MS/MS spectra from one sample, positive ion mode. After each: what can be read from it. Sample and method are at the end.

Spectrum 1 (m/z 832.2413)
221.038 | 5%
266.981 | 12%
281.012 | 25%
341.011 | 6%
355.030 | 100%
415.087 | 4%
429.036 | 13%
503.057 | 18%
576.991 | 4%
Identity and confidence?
Likely siloxane background ion. This scan alone may not settle the call. (p = 0.93). It comes off at 23.9 min.

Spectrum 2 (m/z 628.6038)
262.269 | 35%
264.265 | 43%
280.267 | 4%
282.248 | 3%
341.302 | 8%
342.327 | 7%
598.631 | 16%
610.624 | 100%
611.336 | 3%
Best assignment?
The ion is C42H78NO2+. This scan alone may not settle the call. Some main peaks are unassigned, so the spectrum may be mixed. It comes off at 24.0 min.

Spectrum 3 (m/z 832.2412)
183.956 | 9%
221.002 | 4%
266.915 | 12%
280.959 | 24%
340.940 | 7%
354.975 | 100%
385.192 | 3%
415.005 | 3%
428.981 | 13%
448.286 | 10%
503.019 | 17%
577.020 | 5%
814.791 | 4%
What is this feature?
Likely siloxane background ion. This scan alone may not settle the call. (p = 0.93). It comes off at 24.0 min.

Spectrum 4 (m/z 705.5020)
251.048 | 4%
327.079 | 29% (C18H16O4P+)
377.189 | 4%
453.220 | 78% (C27H34O4P+)
579.361 | 100% (C36H52O4P+ (loss of C9H18))
705.502 | 36% (C45H70O4P+ precursor)
Which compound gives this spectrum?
Best ion formula, uncertain: C45H70O4P+. This scan alone may not settle the call. (p = 0.71). It comes off at 24.2 min.
Structure candidates for C45H69O4P [M+H]+, most likely first: tris(4-nonylphenyl) phosphate, CCCCCCCCCc1ccc(OP(=O)(Oc2ccc(CCCCCCCCC)cc2)Oc2ccc(CCCCCCCCC)cc2)cc1: 0.05; tris(2-nonylphenyl) phosphate, CCCCCCCCCc1ccccc1OP(=O)(Oc1ccccc1CCCCCCCCC)Oc1ccccc1CCCCCCCCC: 0.05; not listed: 0.90

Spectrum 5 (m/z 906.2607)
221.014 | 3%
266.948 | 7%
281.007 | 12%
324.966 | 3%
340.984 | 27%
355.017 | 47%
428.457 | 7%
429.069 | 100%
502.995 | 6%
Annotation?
Likely siloxane background ion. This scan alone may not settle the call. (p = 0.93). It comes off at 24.3 min.

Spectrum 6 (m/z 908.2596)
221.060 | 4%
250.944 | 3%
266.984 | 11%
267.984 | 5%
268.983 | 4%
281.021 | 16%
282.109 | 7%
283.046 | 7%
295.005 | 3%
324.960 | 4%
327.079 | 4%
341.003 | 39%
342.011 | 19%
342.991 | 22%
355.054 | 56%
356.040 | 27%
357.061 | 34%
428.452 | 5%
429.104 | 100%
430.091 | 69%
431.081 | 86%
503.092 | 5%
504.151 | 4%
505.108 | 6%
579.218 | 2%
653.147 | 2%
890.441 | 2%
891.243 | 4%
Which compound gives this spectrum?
Likely siloxane background ion. This scan alone may not settle the call. (p = 0.93). It comes off at 24.3 min.

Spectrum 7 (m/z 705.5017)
251.048 | 7% (C12H12O4P+)
327.079 | 30% (C18H16O4P+)
377.189 | 6% (C21H30O4P+)
453.220 | 80% (C27H34O4P+)
503.331 | 2%
579.361 | 100% (C36H52O4P+ (loss of C9H18))
705.503 | 42% (C45H70O4P+ precursor)
What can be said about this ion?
Best ion formula, uncertain: C45H70O4P+. (p = 0.67). It comes off at 24.4 min.
Structure candidates for C45H69O4P [M+H]+, most likely first: tris(2-nonylphenyl) phosphate, CCCCCCCCCc1ccccc1OP(=O)(Oc1ccccc1CCCCCCCCC)Oc1ccccc1CCCCCCCCC: 0.09; tris[2-(7-methyloctyl)phenyl] phosphate, CC(C)CCCCCCc1ccccc1OP(=O)(Oc1ccccc1CCCCCCC(C)C)Oc1ccccc1CCCCCCC(C)C: 0.07; tris(4-nonylphenyl) phosphate, CCCCCCCCCc1ccc(OP(=O)(Oc2ccc(CCCCCCCCC)cc2)Oc2ccc(CCCCCCCCC)cc2)cc1: 0.07; CCCCCCC(C)(C)c1ccc(OP(=O)(Oc2ccc(C(C)(C)CCCCCC)cc2)Oc2ccc(C(C)(C)CCCCCC)cc2)cc1 (in silico): 0.04; not listed: 0.73

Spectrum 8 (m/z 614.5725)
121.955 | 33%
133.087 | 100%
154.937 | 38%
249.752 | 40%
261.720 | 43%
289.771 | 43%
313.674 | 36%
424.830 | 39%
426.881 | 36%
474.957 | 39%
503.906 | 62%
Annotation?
Best ion formula, uncertain: C37H76NO5+. This scan alone may not settle the call. It comes off at 24.5 min.

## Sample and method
Organism or sample type: Homo sapiens
Mass spectrometer: LTQ Orbitrap Velos
Study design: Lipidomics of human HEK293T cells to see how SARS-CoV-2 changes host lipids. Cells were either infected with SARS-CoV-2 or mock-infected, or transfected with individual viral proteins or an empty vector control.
Sample: material: cells; strain: HEK293T-ACE2; treatment: SARS-CoV-2 infection (USA-WA1/2020)
Dataset: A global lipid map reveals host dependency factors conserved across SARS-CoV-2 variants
